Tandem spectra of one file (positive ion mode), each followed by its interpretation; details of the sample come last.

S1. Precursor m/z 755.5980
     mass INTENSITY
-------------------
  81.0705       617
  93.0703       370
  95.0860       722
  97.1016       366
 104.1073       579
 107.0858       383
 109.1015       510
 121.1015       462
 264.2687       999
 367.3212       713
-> Low-mass fragments fit 121.1015 C9H13+, 109.1015 C8H13+, 107.0858 C8H11+, 104.1073 C5H14NO+, 97.1016 C7H13+, 95.0860 C7H11+, 93.0703 C7H9+, 81.0705 C6H9+. Possible markers: 104.1073 (choline). It comes off at 8.8 min.

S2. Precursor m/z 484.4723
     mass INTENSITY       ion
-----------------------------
  57.0707       127   C4H9+
  71.0862       137  C5H11+
  85.1018       126  C6H13+
  89.0603       410
 123.1172       133
 133.0861       250
 202.1075       148
 228.2323       999 C14H30NO+
 283.2633       762 C18H35O2+
 484.4730       349 C30H62NO3+ (precursor)
-> Best ion formula, uncertain: C30H62NO3+. It comes off at 6.8 min.

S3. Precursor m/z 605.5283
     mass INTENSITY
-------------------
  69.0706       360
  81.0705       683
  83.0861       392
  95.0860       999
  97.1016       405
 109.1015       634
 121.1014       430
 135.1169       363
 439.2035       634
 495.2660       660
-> Low-mass fragments fit 135.1169 C10H15+, 121.1014 C9H13+, 109.1015 C8H13+, 97.1016 C7H13+, 95.0860 C7H11+, 83.0861 C6H11+, 81.0705 C6H9+, 69.0706 C5H9+. It comes off at 8.3 min.

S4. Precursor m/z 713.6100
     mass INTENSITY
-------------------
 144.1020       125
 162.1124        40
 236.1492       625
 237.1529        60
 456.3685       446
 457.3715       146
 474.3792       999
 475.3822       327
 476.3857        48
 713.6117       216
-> Best ion formula, uncertain: C42H82NO7+. It comes off at 8.4 min.

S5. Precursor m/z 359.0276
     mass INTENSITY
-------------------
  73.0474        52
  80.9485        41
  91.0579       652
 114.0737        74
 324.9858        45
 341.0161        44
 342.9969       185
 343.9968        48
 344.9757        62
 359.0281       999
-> Candidate ion formulas, none certain: C10H15O12S+ (46% of fragment height). It comes off at 9.4 min.

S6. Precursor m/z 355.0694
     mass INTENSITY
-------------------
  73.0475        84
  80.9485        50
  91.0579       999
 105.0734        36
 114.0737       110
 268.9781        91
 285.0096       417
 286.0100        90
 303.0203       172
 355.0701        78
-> Reads as siloxane background ion. It comes off at 8.9 min.

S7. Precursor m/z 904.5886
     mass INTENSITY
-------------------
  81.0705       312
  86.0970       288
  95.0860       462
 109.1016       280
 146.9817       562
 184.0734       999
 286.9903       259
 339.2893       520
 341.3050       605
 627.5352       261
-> Low-mass fragments fit 109.1016 C8H13+, 95.0860 C7H11+, 86.0970 C5H12N+, 81.0705 C6H9+. It comes off at 7.9 min.

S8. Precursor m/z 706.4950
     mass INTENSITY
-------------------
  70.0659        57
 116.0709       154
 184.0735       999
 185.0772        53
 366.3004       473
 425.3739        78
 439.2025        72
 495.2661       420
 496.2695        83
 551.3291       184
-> Low-mass fragments fit 116.0709 C5H10NO2+, 70.0659 C4H8N+. It comes off at 8.1 min.

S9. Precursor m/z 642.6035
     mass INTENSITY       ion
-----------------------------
  57.0706       509   C4H9+
  71.0862       533  C5H11+
  81.0704       600   C6H9+
  83.0861       603  C6H11+
  95.0860       999  C7H11+
 109.1014       580  C8H13+
 339.2885       518
 340.2922       621
 341.3044       696
 342.3076       751
-> Best ion formula, uncertain: C39H80NO5+. It comes off at 9.2 min.

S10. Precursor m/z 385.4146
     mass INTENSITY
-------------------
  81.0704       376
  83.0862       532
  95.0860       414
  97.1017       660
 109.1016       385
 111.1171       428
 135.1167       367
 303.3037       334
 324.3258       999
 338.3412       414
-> Low-mass fragments fit 135.1167 C10H15+, 111.1171 C8H15+, 109.1016 C8H13+, 97.1017 C7H13+, 95.0860 C7H11+, 83.0862 C6H11+, 81.0704 C6H9+. Candidate ion formulas, none certain: C24H53N2O+ (73% of fragment height). It comes off at 6.9 min.

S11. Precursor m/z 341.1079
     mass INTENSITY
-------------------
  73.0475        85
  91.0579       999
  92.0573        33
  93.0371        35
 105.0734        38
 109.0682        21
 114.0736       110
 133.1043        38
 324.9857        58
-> Candidate ion formulas, none certain: C15H22N2O3PS+ (62% of fragment height). It comes off at 9.4 min.

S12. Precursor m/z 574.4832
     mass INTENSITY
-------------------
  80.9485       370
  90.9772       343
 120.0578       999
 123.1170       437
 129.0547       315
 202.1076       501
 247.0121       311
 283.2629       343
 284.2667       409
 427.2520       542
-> Unassigned. It comes off at 7.2 min.

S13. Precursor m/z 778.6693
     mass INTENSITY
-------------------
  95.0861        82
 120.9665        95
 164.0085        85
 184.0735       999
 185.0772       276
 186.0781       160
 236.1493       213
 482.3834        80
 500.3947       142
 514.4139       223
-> Low-mass fragments fit 95.0861 C7H11+. It comes off at 8.7 min.

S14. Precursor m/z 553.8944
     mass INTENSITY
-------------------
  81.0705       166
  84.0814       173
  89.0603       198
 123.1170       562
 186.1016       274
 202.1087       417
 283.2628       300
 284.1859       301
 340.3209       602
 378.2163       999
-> Low-mass fragments fit 89.0603 C4H9O2+, 84.0814 C5H10N+, 81.0705 C6H9+. Possible markers: 89.0603 (polyethylene glycol unit), 84.0814 (lysine or pipecolate immonium). It comes off at 6.8 min.

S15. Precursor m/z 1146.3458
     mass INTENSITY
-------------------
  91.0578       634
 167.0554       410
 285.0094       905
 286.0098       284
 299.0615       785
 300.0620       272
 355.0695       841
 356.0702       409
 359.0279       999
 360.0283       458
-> Reads as siloxane background ion. It comes off at 9.1 min.

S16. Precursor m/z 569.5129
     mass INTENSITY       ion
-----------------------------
  57.0707       483   C4H9+
  71.0862       515  C5H11+
  81.0705       357   C6H9+
  83.0861       313  C6H11+
  85.1017       365  C6H13+
  95.0860       560  C7H11+
 109.1015       356  C8H13+
 123.1171       281
 284.2895       310
 313.2737       999 C19H37O3+
-> Ion C35H69O5+, likely [M+H]+ of C35H68O5; structure open. Likely class: Glycerolipids. It comes off at 8.9 min.

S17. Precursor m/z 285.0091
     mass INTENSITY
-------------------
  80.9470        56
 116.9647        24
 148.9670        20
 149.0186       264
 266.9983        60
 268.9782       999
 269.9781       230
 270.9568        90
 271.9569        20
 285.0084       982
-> Not annotated. It comes off at 9.4 min.

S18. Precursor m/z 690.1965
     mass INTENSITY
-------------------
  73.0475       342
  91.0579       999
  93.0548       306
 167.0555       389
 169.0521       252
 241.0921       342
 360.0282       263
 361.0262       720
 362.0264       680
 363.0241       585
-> Low-mass fragments fit 93.0548 C3H9O3+. It comes off at 8.4 min.

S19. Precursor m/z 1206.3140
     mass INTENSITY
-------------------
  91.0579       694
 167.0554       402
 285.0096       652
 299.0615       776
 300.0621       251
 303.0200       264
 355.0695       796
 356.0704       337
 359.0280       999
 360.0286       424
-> Reads as siloxane background ion. It comes off at 9.0 min.

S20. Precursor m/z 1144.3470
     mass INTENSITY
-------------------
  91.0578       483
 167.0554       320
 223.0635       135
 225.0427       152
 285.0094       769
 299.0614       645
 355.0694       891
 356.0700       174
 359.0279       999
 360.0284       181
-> Reads as siloxane background ion. It comes off at 9.1 min.

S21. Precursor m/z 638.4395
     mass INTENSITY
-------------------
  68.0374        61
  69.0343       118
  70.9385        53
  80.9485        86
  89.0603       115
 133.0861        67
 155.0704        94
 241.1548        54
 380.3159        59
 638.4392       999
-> Low-mass fragments fit 89.0603 C4H9O2+, 69.0343 C4H5O+. Possible markers: 89.0603 (polyethylene glycol unit). It comes off at 6.9 min.

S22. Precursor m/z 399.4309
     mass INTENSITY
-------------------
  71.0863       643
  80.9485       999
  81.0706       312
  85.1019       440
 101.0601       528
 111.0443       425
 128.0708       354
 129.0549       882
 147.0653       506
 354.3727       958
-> Low-mass fragments fit 129.0549 C6H9O3+, 111.0443 C6H7O2+, 101.0601 C5H9O2+, 85.1019 C6H13+, 81.0706 C6H9+, 71.0863 C5H11+. It comes off at 7.2 min.

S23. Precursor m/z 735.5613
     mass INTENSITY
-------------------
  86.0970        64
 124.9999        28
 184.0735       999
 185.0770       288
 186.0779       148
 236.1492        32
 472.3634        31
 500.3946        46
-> Low-mass fragments fit 86.0970 C5H12N+. Candidate ion formulas, none certain: C39H80N2O8P+ (93% of fragment height). It comes off at 7.9 min.

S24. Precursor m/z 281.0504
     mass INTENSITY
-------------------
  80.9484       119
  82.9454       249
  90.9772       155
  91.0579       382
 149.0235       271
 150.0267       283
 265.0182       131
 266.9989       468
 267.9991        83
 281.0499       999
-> Not annotated. It comes off at 9.4 min.

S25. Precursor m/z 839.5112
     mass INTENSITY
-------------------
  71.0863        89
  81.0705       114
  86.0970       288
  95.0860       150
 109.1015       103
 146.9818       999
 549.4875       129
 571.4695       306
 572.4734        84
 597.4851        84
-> Low-mass fragments fit 109.1015 C8H13+, 95.0860 C7H11+, 86.0970 C5H12N+, 81.0705 C6H9+, 71.0863 C5H11+. It comes off at 7.9 min.

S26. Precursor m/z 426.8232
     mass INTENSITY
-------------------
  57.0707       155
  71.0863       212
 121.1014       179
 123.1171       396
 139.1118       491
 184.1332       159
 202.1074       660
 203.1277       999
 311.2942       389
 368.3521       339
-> Low-mass fragments fit 121.1014 C9H13+, 71.0863 C5H11+, 57.0707 C4H9+. It comes off at 7.3 min.

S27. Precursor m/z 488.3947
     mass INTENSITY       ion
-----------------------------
  57.0707       999   C4H9+
  80.9484        90
  89.0603        75
  90.9772        78
  99.1173       340  C7H15+
 123.1170        48
 127.1119       132 C8H15O+
 133.0861        47
 327.2527       666 C19H35O4+ (C8H19NO2 lost)
 328.2558       105
-> Ion C27H54NO6+, likely [M+NH4]+ of C27H50O6; structure open. It comes off at 6.7 min.

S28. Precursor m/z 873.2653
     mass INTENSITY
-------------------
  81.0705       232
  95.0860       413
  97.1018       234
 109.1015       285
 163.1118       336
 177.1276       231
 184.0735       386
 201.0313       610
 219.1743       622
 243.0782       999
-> Low-mass fragments fit 109.1015 C8H13+, 97.1018 C7H13+, 95.0860 C7H11+, 81.0705 C6H9+. It comes off at 8.9 min.

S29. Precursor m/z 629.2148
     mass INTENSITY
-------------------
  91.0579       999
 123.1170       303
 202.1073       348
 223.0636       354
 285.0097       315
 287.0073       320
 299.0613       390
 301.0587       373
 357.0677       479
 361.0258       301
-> No confident match or formula. It comes off at 7.5 min.

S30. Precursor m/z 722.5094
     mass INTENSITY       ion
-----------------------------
  70.0658       176  C4H8N+
  81.0705       248   C6H9+
  93.0703       200   C7H9+
  95.0860       271  C7H11+
 115.0869       198
 116.0709       468 C5H10NO2+
 184.0734       999 C5H15NO4P+
 379.3018       176 C27H39O+
 380.3146       733
 381.3181       226
-> Best ion formula, uncertain: C41H73NO7P+. Likely class: Glycerophospholipids. It comes off at 7.9 min.

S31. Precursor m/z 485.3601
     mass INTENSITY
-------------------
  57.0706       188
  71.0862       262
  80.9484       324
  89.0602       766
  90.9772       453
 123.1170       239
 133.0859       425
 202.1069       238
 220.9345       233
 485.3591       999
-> Low-mass fragments fit 89.0602 C4H9O2+, 71.0862 C5H11+, 57.0706 C4H9+. Possible markers: 89.0602 (polyethylene glycol unit). It comes off at 6.6 min.

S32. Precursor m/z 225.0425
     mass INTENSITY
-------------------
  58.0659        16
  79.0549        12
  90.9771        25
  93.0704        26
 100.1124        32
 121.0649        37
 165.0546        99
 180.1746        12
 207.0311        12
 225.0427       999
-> Low-mass fragments fit 93.0704 C7H9+, 79.0549 C6H7+. It comes off at 9.4 min.

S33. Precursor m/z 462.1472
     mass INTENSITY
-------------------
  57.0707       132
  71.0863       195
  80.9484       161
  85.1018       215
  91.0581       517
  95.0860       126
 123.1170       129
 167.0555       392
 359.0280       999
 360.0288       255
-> Low-mass fragments fit 95.0860 C7H11+, 85.1018 C6H13+, 71.0863 C5H11+, 57.0707 C4H9+. It comes off at 7.5 min.

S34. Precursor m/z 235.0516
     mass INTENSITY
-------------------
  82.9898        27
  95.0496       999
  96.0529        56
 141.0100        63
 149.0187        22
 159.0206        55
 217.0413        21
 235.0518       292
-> Best ion formula, uncertain: C12H12O3P+. It comes off at 9.2 min.

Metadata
Organism or sample type: Mus musculus
Mass spectrometer: Q Exactive Plus
Treatment: untreated control
Strain: Neuro-2a
Dose: 0
Material: cells
Data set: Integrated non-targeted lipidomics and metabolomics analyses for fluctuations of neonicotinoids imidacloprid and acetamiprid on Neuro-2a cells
